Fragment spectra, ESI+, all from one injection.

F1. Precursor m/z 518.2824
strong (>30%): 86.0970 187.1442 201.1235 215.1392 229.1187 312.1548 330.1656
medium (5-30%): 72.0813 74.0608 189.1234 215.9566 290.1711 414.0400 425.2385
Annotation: Low-mass fragments fit 86.0970 C5H12N+, 72.0813 C4H10N+. Possible markers: 86.0970 (leucine or isoleucine immonium). Formula: undetermined. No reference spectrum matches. Retention time: 7.2 min.

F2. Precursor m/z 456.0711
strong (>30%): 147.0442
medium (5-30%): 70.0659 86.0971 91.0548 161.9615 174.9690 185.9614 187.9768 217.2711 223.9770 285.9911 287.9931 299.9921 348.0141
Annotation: Low-mass fragments fit 91.0548 C7H7+, 86.0971 C5H12N+. Formula: undetermined. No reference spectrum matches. Retention time: 7.4 min.

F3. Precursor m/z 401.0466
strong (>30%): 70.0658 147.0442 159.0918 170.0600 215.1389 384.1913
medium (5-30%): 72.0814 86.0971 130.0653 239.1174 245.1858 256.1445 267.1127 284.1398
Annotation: Low-mass fragments fit 159.0918 C10H11N2+, 130.0653 C9H8N+, 86.0971 C5H12N+, 72.0814 C4H10N+, 70.0658 C4H8N+. Possible markers: 159.0918 (tryptophan immonium), 130.0653 (indole methylene), 86.0971 (leucine or isoleucine immonium). Formula: undetermined. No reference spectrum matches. Retention time: 7.4 min.

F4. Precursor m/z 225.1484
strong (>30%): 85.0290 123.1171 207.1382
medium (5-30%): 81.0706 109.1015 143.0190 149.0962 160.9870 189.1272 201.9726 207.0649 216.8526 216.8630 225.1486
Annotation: Likely formula C13H20O3 ([M+H]+, ion C13H21O3+). Estimated probability 0.87. Retention time: 7.5 min.
Fragment ions: m/z 81.0706 C6H9+ | m/z 85.0290 C4H5O2+ | m/z 109.1015 C8H13+ | m/z 123.1171 C9H15+ | m/z 149.0962 C10H13O+ | m/z 189.1272 C13H17O+ | m/z 207.1382 C13H19O2+ | m/z 225.1486 precursor

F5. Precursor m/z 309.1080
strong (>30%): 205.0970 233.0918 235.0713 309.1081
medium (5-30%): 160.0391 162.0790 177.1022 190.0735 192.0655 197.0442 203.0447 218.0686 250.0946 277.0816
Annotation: Best ion formula, uncertain: C14H17N2O6+. Estimated probability 0.66. Retention time: 7.6 min.
Fragment ions: m/z 160.0391 C9H6NO2+ | m/z 162.0790 C9H10N2O+• | m/z 177.1022 C10H13N2O+ | m/z 190.0735 C10H10N2O2+• | m/z 192.0655 C10H10NO3+ | m/z 197.0442 C9H9O5+ | m/z 205.0970 C11H13N2O2+ | m/z 218.0686 C11H10N2O3+• | m/z 233.0918 C12H13N2O3+ | m/z 235.0713 C11H11N2O4+ | m/z 250.0946 C12H14N2O4+• | m/z 309.1081 precursor

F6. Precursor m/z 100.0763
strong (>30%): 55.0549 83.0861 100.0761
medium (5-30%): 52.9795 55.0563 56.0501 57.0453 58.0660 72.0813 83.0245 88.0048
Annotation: Mass differences fit CO to 72.0813, C2H2O to 58.0660, CH3NO to 55.0549. Low-mass fragments fit 72.0813 C4H10N+, 57.0453 C2H5N2+, 56.0501 C3H6N+. Formula: undetermined. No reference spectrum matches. Retention time: 7.6 min.

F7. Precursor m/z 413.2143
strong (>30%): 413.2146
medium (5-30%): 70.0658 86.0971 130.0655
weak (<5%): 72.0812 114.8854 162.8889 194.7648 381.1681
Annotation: Low-mass fragments fit 130.0655 C9H8N+, 86.0971 C5H12N+, 72.0812 C4H10N+, 70.0658 C4H8N+. Possible markers: 130.0655 (indole methylene), 86.0971 (leucine or isoleucine immonium), 70.0658 (proline immonium). Formula: undetermined. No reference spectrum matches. Retention time: 7.7 min.

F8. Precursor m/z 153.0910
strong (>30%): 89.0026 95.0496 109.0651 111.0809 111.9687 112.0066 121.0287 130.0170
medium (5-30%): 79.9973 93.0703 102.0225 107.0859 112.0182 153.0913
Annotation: Ion formula C9H13O2+; adduct and structure open. Retention time: 7.7 min.

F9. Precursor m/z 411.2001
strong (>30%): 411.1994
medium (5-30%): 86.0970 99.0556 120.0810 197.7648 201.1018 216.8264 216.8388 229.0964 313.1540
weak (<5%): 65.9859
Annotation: Low-mass fragments fit 120.0810 C8H10N+, 99.0556 C4H7N2O+, 86.0970 C5H12N+. Possible markers: 120.0810 (phenylalanine immonium), 86.0970 (leucine or isoleucine immonium). Formula: undetermined. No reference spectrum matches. Retention time: 7.8 min.

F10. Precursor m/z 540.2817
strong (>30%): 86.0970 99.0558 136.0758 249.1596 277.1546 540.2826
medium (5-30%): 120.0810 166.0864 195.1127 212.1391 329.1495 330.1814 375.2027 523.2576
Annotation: Best ion formula, uncertain: C28H38N5O6+. Estimated probability 0.75. Retention time: 7.9 min.
Fragment ions: m/z 86.0970 C5H12N+ | m/z 99.0558 C4H7N2O+ | m/z 120.0810 C8H10N+ | m/z 136.0758 C8H10NO+ | m/z 166.0864 C9H12NO2+ | m/z 195.1127 C10H15N2O2+ | m/z 212.1391 C10H18N3O2+ | m/z 249.1596 C14H21N2O2+ | m/z 277.1546 C15H21N2O3+ | m/z 330.1814 C18H24N3O3+ | m/z 375.2027 C19H27N4O4+ | m/z 523.2576 C28H35N4O6+ | m/z 540.2826 precursor

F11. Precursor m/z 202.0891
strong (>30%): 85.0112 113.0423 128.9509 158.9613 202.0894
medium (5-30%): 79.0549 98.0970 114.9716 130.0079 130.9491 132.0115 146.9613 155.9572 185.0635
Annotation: Reads as iron adduct ion (FeC8H20NO+). Estimated probability 0.92. Retention time: 7.9 min.

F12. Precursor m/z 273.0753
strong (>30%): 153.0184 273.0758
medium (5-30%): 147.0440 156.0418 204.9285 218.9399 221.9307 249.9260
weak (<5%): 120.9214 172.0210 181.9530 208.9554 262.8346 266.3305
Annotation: Likely formula C15H12O5 ([M+H]+, ion C15H13O5+). Estimated probability 0.76. Retention time: 8.4 min.
Possible structures for C15H12O5 [M+H]+ (probability): Naringenin chalcone, O=C(C=Cc1ccc(O)cc1)c1c(O)cc(O)cc1O: 0.23 | naringenin, O=C1CC(c2ccc(O)cc2)Oc2cc(O)cc(O)c21: 0.07 | other: 0.70
Fragment ions: m/z 147.0440 C9H7O2+ | m/z 153.0184 C7H5O4+ | m/z 156.0418 C7H8O4+• | m/z 273.0758 precursor

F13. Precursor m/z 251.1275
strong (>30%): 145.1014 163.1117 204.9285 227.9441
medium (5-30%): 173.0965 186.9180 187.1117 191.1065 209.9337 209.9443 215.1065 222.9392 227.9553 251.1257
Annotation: Ion formula C14H19O4+; adduct and structure open. Much of the strong signal is not assigned to this ion. Retention time: 9.0 min.

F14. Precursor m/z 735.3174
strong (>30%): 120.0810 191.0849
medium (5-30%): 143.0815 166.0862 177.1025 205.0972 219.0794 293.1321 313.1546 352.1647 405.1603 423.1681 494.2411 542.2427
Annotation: Low-mass fragments fit 143.0815 C6H11N2O2+, 120.0810 C8H10N+. Possible markers: 120.0810 (phenylalanine immonium). Formula: undetermined. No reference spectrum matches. Retention time: 9.1 min.

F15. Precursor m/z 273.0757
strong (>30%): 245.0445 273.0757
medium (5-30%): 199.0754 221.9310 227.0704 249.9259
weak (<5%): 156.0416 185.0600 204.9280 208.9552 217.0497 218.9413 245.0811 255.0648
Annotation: Likely formula C15H12O5 ([M+H]+, ion C15H13O5+). Estimated probability 0.86. Retention time: 9.3 min.
Fragment ions: m/z 199.0754 C13H11O2+ | m/z 217.0497 C12H9O4+ | m/z 227.0704 C14H11O3+ | m/z 245.0445 C13H9O5+ | m/z 273.0757 precursor

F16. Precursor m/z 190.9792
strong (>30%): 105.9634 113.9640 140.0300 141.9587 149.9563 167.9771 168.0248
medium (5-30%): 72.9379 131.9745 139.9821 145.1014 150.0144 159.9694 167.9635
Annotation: Reads as inorganic or metal-containing ion. Estimated probability 0.80. Retention time: 9.4 min.

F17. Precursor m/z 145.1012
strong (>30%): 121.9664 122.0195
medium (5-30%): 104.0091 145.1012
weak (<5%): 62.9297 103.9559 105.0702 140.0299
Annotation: Best ion formula, uncertain: C11H13+. This spectrum alone may not be enough to confirm it. Much of the strong signal is not assigned to this ion. Retention time: 9.6 min.

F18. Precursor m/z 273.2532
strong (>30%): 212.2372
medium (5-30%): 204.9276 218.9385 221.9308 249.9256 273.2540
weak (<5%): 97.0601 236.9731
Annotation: Ranked ion formulas (unconfirmed): C15H33N2O2+ (score 0.24, explains 35%). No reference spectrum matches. Retention time: 11.2 min.

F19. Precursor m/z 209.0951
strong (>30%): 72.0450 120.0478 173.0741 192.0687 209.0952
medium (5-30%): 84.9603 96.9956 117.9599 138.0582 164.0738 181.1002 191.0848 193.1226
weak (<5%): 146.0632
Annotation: Best ion formula, uncertain: C7H17N2O3S+. This spectrum alone may not be enough to confirm it. Estimated probability 0.84. Retention time: 12.4 min.
Fragment ions: m/z 72.0450 C3H6NO+ | m/z 96.9956 CH5O3S+ | m/z 120.0478 C4H10NOS+ | m/z 138.0582 C4H12NO2S+ | m/z 146.0632 C6H12NOS+ | m/z 164.0738 C6H14NO2S+ | m/z 173.0741 C7H13N2OS+ | m/z 181.1002 C6H17N2O2S+ | m/z 191.0848 C7H15N2O2S+ | m/z 192.0687 C7H14NO3S+ | m/z 209.0952 precursor

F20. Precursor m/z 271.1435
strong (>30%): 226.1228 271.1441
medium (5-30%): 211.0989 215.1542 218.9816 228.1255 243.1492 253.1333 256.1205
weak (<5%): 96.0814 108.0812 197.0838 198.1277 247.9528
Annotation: Likely formula C16H18N2O2 ([M+H]+, ion C16H19N2O2+). Estimated probability 0.90. Retention time: 12.7 min.
Fragment ions: m/z 96.0814 C6H10N+ | m/z 108.0812 C7H10N+ | m/z 197.0838 C13H11NO+• | m/z 198.1277 C14H16N+ | m/z 211.0989 C14H13NO+• | m/z 215.1542 C14H19N2+ | m/z 226.1228 C15H16NO+ | m/z 228.1255 C14H16N2O+• | m/z 243.1492 C15H19N2O+ | m/z 253.1333 C16H17N2O+ | m/z 256.1205 C15H16N2O2+• | m/z 271.1441 precursor

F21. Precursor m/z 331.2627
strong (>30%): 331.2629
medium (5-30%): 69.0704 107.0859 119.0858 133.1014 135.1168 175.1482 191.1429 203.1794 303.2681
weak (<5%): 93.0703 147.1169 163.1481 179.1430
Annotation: Ion formula C22H35O2+; adduct and structure open. Estimated probability 1.00. Retention time: 13.9 min.
Fragment ions: m/z 69.0704 C5H9+ | m/z 93.0703 C7H9+ | m/z 107.0859 C8H11+ | m/z 119.0858 C9H11+ | m/z 133.1014 C10H13+ | m/z 135.1168 C10H15+ | m/z 147.1169 C11H15+ | m/z 163.1481 C12H19+ | m/z 175.1482 C13H19+ | m/z 179.1430 C12H19O+ | m/z 191.1429 C13H19O+ | m/z 203.1794 C15H23+ | m/z 331.2629 precursor

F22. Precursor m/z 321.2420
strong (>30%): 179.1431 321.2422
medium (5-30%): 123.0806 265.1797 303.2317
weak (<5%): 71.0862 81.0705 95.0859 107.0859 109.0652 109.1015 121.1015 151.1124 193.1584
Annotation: A weak lead: FA 20:4;O, C20H32O3, [M+H]+. Estimated probability 0.51. Retention time: 14.3 min.
Fragment ions: m/z 71.0862 C5H11+ | m/z 81.0705 C6H9+ | m/z 95.0859 C7H11+ | m/z 107.0859 C8H11+ | m/z 109.0652 C7H9O+ | m/z 109.1015 C8H13+ | m/z 121.1015 C9H13+ | m/z 123.0806 C8H11O+ | m/z 151.1124 C10H15O+ | m/z 179.1431 C12H19O+ | m/z 193.1584 C13H21O+ | m/z 265.1797 C16H25O3+ | m/z 321.2422 precursor

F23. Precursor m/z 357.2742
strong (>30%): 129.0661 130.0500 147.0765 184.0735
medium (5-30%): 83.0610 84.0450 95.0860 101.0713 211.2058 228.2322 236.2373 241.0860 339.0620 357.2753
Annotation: Low-mass fragments fit 147.0765 C5H11N2O3+, 130.0500 C5H8NO3+, 129.0661 C5H9N2O2+, 101.0713 C4H9N2O+, 95.0860 C7H11+, 84.0450 C4H6NO+, 83.0610 C4H7N2+. Possible markers: 84.0450 (glutamate or glutamine fragment). Formula: undetermined. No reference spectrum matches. Retention time: 14.7 min.

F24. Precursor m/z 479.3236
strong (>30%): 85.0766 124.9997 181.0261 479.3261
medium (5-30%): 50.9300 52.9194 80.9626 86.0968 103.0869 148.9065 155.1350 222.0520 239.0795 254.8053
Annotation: Low-mass fragments fit 103.0869 C4H11N2O+, 86.0968 C5H12N+, 85.0766 C4H9N2+. Formula: undetermined. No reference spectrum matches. Retention time: 14.7 min.

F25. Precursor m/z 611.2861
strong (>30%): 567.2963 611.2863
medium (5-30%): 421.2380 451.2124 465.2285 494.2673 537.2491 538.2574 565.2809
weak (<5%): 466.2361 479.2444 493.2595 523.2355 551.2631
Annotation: Likely formula C35H38N4O6 ([M+H]+, ion C35H39N4O6+). Estimated probability 0.97. Retention time: 14.8 min.
Possible structures for C35H38N4O6 [M+H]+ (probability): CCC1=C(C)C2=NC1=CC1=NC(=C(CC(=O)OC)C3=NC(=CC4=NC(=C2)C(CC)=C4C)C(C)C3CCC(=O)O)C(C(=O)O)=C1C (in silico): 0.06 | CCC1c2cc3[nH]c4c(c3C)C(=O)C(C(=O)O)c4c3nc(cc4[nH]c(cc(n2)C1C)c(C(C)=O)c4C)C(C)C3CCC(=O)OC: 0.06 | other: 0.88
Fragment ions: m/z 421.2380 C27H33O4+ | m/z 451.2124 C27H31O6+ | m/z 523.2355 C31H31N4O4+ | m/z 538.2574 C32H34N4O4+• | m/z 565.2809 C34H37N4O4+ | m/z 611.2863 precursor

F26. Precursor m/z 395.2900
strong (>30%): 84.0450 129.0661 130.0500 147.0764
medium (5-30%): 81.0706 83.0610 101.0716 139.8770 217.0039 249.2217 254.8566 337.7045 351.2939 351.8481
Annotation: Likely formula C22H38N2O4 ([M+H]+, ion C22H39N2O4+). Estimated probability 0.89. Retention time: 14.8 min.
Fragment ions: m/z 81.0706 C6H9+ | m/z 83.0610 C4H7N2+ | m/z 84.0450 C4H6NO+ | m/z 101.0716 C4H9N2O+ | m/z 129.0661 C5H9N2O2+ | m/z 130.0500 C5H8NO3+ | m/z 147.0764 C5H11N2O3+ | m/z 249.2217 C17H29O+

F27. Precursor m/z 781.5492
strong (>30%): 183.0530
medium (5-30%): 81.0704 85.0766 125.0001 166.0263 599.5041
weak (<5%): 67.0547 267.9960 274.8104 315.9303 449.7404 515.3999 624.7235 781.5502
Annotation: Low-mass fragments fit 85.0766 C4H9N2+, 81.0704 C6H9+. Formula: undetermined. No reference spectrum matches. Retention time: 15.0 min.

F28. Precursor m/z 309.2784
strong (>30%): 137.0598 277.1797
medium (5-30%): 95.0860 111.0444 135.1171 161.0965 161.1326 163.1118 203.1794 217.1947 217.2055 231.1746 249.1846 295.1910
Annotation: Best ion formula, uncertain: C20H37O2+. Much of the strong signal is not assigned to this ion. Retention time: 15.0 min.

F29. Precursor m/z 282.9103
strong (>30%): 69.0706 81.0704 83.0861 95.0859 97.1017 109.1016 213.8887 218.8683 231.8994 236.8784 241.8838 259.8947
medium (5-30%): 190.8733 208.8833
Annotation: Reads as inorganic or metal-containing ion. Estimated probability 0.80. Retention time: 15.0 min.

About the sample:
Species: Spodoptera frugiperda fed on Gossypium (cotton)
Instrument: Q Exactive
Preparation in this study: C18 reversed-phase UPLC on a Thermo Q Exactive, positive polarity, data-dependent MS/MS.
Material: larval midgut content
Method: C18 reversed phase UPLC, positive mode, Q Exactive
Dataset: Massive Cotton pos gutcontent faeces
